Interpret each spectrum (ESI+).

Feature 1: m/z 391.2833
97.1008 36 C7H13+
109.1009 91 C8H13+
111.1166 36 C8H15+
123.1164 100 C9H15+
137.1319 38 C10H17+
148.9898 80
149.0594 45 C9H9O2+
149.1322 41 C11H17+
151.1477 54 C11H19+
167.0003 91
-> C24H39O4+; most likely C24H38O4 as [M+H]+. No structure assigned. Estimated probability 0.78. Eluted at 21.3 min.

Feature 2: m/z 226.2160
100.1119 13 C6H14N+
123.1165 3 C9H15+
141.1270 5 C9H17O+ loss of C5H11N
150.1274 2
166.1586 1 C11H20N+ loss of C3H8O
167.1538 11
168.1741 1 C11H22N+ loss of C3H6O
180.1379 1
208.1684 1
226.2159 100 precursor
-> Ion formula probably C14H28NO+. This scan alone may not settle the call. Estimated probability 0.65. Eluted at 21.4 min.

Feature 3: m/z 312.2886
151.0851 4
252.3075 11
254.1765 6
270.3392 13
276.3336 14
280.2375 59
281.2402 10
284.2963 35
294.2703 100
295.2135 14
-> Ion formula probably C19H38NO2+. Eluted at 21.5 min.

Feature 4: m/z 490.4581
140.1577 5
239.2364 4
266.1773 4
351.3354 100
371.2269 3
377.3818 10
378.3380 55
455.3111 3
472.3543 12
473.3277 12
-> C28H56N7+; most likely C28H55N7 as [M+H]+. No structure assigned. This scan alone may not settle the call. Estimated probability 0.91. Eluted at 21.5 min.

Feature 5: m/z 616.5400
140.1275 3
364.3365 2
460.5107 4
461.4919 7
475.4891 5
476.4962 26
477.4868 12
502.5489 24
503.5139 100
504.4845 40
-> Likely inorganic or metal-containing ion. This scan alone may not settle the call. Estimated probability 0.74. Eluted at 21.6 min.

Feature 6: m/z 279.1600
95.0854 11 C7H11+
109.1009 9 C8H13+
121.1007 6 C9H13+
123.1165 8 C9H15+
135.1164 5 C10H15+
137.0959 5 C9H13O+
137.1317 5 C10H17+
149.0229 100 C8H5O3+
149.1332 4
261.2209 12
-> C16H23O4+; most likely C16H22O4 as [M+H]+. No structure assigned. Class: Benzene and substituted derivatives. Estimated probability 0.97. Eluted at 21.7 min.
Structure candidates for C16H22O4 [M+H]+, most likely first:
Dibutyl phthalate, CCCCOC(=O)c1ccccc1C(=O)OCCCC: 20%
Diisobutyl phthalate, CC(C)COC(=O)c1ccccc1C(=O)OCC(C)C: 11%
MEHP, CCCCC(CC)COC(=O)c1ccccc1C(=O)O: 6%
Octyl hydrogen phthalate, CCCCCCCCOC(=O)c1ccccc1C(=O)O: 4%
not listed: 59%

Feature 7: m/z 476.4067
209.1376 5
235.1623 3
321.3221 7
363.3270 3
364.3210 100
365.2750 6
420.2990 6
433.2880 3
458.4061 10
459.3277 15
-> Ranked ion formulas (unconfirmed): C30H54NO3+, score 0.26. Eluted at 21.8 min.

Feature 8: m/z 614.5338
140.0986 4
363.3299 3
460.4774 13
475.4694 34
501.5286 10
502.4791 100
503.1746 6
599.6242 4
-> Likely inorganic or metal-containing ion. This scan alone may not settle the call. Estimated probability 0.78. Eluted at 21.9 min.

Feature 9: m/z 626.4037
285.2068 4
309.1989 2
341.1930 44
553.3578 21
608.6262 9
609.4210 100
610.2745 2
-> Ion formula C37H56NO7+; adduct and structure open. This scan alone may not settle the call. Some main peaks are unassigned, so the spectrum may be mixed. Eluted at 21.9 min.

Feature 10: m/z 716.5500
97.1010 6 C7H13+
111.1165 5 C8H15+
117.0907 14 C6H13O2+
131.0696 5 C6H11O3+
133.0854 100 C6H13O3+
177.1115 25 C8H17O4+
184.0727 7
283.2624 6 C18H35O2+
309.2777 5 C20H37O2+
631.3591 12
-> [M+NH4]+ of C36H74O12; a weak lead is CCCCCCCCCCCCCCOCCOCCOCCOCCOCCOCCOCCOCCOCCOCCOCCO or something close to it. Class: Organooxygen compounds. Estimated probability 0.52. Eluted at 21.9 min.
Structure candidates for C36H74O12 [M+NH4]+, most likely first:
CCCCCCCCCCCCCCOCCOCCOCCOCCOCCOCCOCCOCCOCCOCCOCCO: 44%
not listed: 56%

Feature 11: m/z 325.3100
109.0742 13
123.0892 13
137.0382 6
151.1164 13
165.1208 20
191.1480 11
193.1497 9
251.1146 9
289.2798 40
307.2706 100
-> Ion formula C21H41O2+; adduct and structure open. This scan alone may not settle the call. Some main peaks are unassigned, so the spectrum may be mixed. Eluted at 22.1 min.

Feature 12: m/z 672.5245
97.1010 7 C7H13+
103.0387 10 C4H7O3+
111.1166 5 C8H15+
117.0906 14 C6H13O2+
133.0854 100 C6H13O3+
146.9812 5
177.1116 18 C8H17O4+
184.0727 5
309.2775 11 C20H37O2+
489.3527 12
-> [M+NH4]+ of C34H70O11; a weak lead is CCCCCCCCCCCCCCOCCOCCOCCOCCOCCOCCOCCOCCOCCOCCO or something close to it. Class: Organooxygen compounds. Estimated probability 0.52. Eluted at 22.2 min.
Structure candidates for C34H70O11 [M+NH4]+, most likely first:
CCCCCCCCCCCCCCOCCOCCOCCOCCOCCOCCOCCOCCOCCOCCO: 31%
not listed: 69%

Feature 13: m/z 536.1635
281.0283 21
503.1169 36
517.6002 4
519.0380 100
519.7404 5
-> Likely siloxane background ion. This scan alone may not settle the call. Estimated probability 0.93. Eluted at 22.4 min.

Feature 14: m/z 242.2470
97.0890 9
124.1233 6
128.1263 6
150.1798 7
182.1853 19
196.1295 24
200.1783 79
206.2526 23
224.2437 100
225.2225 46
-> Ion formula probably C15H32NO+. Some main peaks are unassigned, so the spectrum may be mixed. Eluted at 22.4 min.

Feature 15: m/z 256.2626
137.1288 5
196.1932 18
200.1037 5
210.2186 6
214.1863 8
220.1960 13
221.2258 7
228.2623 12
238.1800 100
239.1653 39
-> Ion formula probably C16H34NO+. This scan alone may not settle the call. Some main peaks are unassigned, so the spectrum may be mixed. Eluted at 22.4 min.

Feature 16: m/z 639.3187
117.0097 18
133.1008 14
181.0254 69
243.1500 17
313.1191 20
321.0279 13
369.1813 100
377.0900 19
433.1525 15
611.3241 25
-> Neutral losses: CO to 611.3241. By mass alone: 133.1008 C10H13+. Eluted at 22.5 min.

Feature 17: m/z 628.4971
97.1009 5 C7H13+
103.0387 9 C4H7O3+
111.1165 4 C8H15+
117.0907 9 C6H13O2+
133.0854 100 C6H13O3+
177.1115 25 C8H17O4+
285.2774 4
309.2778 13 C20H37O2+
460.4104 7
583.5149 26
-> C32H70NO10+; most likely C32H66O10 as [M+NH4]+. No structure assigned. Class: Organooxygen compounds. Estimated probability 0.99. Eluted at 22.5 min.
Structure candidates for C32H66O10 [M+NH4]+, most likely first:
CCCCCCCCCCCCCCOCCOCCOCCOCCOCCOCCOCCOCCOCCO: 30%
not listed: 70%

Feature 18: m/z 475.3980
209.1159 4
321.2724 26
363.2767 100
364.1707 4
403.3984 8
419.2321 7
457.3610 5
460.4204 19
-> Ranked ion formulas (unconfirmed): C28H51N4O2+, score 0.09. Eluted at 22.7 min.

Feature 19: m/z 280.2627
95.0854 59 C7H11+
97.1010 31 C7H13+
109.1010 57 C8H13+
114.0911 24 C6H12NO+
123.1165 36 C9H15+
135.1165 24 C10H15+
149.1322 27 C11H17+
245.2257 94 C18H29+ loss of H2O + NH3
263.2364 100 C18H31O+ loss of NH3
280.2626 99 precursor
-> Likely the lipid FA 18:2 amide (C18H33NO, [M+H]+). Estimated probability 0.77. Eluted at 22.8 min.

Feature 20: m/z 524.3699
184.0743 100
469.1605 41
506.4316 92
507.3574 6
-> Ion formula C26H55NO7P+; adduct and structure open. Some main peaks are unassigned, so the spectrum may be mixed. Eluted at 22.9 min.

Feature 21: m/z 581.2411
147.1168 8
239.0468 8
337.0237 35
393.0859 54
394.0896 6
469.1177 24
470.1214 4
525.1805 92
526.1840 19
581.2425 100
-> Neutral losses: C4H8 to 525.1805. By mass alone: 147.1168 C11H15+. Eluted at 22.9 min.

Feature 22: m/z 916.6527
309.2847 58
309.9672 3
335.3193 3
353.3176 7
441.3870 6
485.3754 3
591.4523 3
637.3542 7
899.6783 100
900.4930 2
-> Ion formula probably C46H94NO16+. This scan alone may not settle the call. Some main peaks are unassigned, so the spectrum may be mixed. Eluted at 23.0 min.

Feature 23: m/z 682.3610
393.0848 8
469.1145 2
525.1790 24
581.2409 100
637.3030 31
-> Neutral losses: C2H7N to 637.3030. Ranked ion formulas (unconfirmed): C31H56NO15+, score 0.49. Eluted at 23.1 min.

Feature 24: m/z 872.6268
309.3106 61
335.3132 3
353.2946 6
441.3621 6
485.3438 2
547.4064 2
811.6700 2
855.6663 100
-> Ion formula C44H90NO15+; adduct and structure open. This scan alone may not settle the call. Some main peaks are unassigned, so the spectrum may be mixed. Eluted at 23.2 min.

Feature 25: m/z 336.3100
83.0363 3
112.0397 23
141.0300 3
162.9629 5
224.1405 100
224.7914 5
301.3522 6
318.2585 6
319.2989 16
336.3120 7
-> Ion formula C19H38N5+; adduct and structure open. This scan alone may not settle the call. Some main peaks are unassigned, so the spectrum may be mixed. Eluted at 23.3 min.

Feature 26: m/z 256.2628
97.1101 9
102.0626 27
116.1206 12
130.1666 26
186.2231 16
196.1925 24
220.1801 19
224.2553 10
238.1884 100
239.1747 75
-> Ion formula probably C16H34NO+. This scan alone may not settle the call. Some main peaks are unassigned, so the spectrum may be mixed. Eluted at 23.5 min.

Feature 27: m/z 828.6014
133.0855 14 C6H13O3+
177.1117 2
309.2781 100 C20H37O2+
353.3038 2
-> [M+NH4]+ of C42H82O14; a weak lead is CCCCCCCCC=CCCCCCCCC(=O)OCCOCCOCCOCCOCCOCCOCCOCCOCCOCCOCCOCCO or something close to it. Estimated probability 0.51. Eluted at 23.5 min.
Structure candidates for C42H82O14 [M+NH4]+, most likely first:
CCCCCCCCC=CCCCCCCCC(=O)OCCOCCOCCOCCOCCOCCOCCOCCOCCOCCOCCOCCO: 35%
CCCCCCCCC=CCCCCCCCC(=O)C(O)COCCOCCOCCOCCOCCOCCOCCOCCOCCOCCOCCO: 5%
not listed: 60%

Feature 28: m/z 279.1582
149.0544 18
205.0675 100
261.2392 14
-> Ion formula C16H23O4+; adduct and structure open. This scan alone may not settle the call. Some main peaks are unassigned, so the spectrum may be mixed. Eluted at 23.5 min.

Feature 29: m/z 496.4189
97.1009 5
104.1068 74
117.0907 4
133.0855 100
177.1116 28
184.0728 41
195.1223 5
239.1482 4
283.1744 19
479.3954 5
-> By mass alone: 104.1068 C5H14NO+, 97.1009 C7H13+. Commonly read as 104.1068 (choline), though other structures fit. Eluted at 23.6 min.

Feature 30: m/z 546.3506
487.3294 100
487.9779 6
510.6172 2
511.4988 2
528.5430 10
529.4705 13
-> Ion formula C26H54NNaO7P+; adduct and structure open. This scan alone may not settle the call. Some main peaks are unassigned, so the spectrum may be mixed. Eluted at 23.7 min.

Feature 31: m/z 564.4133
396.2998 2
424.2949 7 C26H38N3O2+
480.3575 54 C30H46N3O2+ loss of C5H8O
508.3527 25 C31H46N3O3+ loss of C4H8
546.4042 2
564.4142 100 precursor
-> Ion formula probably C35H54N3O3+. Estimated probability 0.52. Eluted at 23.7 min.

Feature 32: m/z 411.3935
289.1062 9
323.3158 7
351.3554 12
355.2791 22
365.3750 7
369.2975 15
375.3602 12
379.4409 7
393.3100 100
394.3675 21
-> Ion formula probably C25H51N2O2+. Another ion of the same compound would help confirm this. Some main peaks are unassigned, so the spectrum may be mixed. Eluted at 23.8 min.

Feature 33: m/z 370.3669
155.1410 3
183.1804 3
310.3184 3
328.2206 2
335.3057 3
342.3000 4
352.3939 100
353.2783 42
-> Ion formula probably C23H48NO2+. This scan alone may not settle the call. Some main peaks are unassigned, so the spectrum may be mixed. Eluted at 23.9 min.

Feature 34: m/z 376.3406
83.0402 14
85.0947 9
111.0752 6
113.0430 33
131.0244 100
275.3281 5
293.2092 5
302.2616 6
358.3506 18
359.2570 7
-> Ion formula probably C21H46NO4+. This scan alone may not settle the call. Some main peaks are unassigned, so the spectrum may be mixed. Eluted at 24.1 min.

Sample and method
Species: Homo sapiens
Instrument: LTQ Orbitrap Velos
Time: 0 h
Method: lipidomics LC-MS/MS, HSST3 column, positive mode
Treatment: mock infection (control)
Material: primary lung fibroblasts
Title: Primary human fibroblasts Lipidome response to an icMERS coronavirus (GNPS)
